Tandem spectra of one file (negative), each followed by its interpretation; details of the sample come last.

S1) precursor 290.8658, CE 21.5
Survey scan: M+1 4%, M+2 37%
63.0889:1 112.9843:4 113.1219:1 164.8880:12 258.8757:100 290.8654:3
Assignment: Reads as inorganic or metal-containing ion. A better scan would help confirm this. Retention 28.6 min.

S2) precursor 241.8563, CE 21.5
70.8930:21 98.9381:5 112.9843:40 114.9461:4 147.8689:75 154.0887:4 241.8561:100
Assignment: Reads as inorganic or metal-containing ion. Retention 28.6 min.

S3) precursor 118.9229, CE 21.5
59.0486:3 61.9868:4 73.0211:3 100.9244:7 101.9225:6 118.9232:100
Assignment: Reads as inorganic or metal-containing ion. The spectrum may be mixed. Retention 28.6 min.

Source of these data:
Source: Solanum lycopersicum
Acquired on: Thermo Q Exactive Plus Orbitrap
Preparation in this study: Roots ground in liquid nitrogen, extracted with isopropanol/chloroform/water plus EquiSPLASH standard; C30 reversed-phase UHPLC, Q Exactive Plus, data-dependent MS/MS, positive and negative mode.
Sample: material: roots; method: C30 reversed phase, negative mode; treatment: hypoxia (48 h waterlogging); strain: Moneymaker; extract: isopropanol/chloroform/methanol lipid extraction
Project: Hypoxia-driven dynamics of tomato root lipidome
